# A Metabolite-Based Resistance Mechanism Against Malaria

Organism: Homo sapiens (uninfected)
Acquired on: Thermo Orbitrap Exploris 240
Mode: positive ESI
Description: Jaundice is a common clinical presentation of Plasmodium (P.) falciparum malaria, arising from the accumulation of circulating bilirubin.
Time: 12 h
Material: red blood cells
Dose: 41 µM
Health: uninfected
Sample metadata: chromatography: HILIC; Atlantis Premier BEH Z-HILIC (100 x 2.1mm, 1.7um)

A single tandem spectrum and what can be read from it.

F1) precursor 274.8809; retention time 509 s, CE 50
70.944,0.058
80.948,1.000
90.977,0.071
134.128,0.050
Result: Reads as inorganic or metal-containing ion.
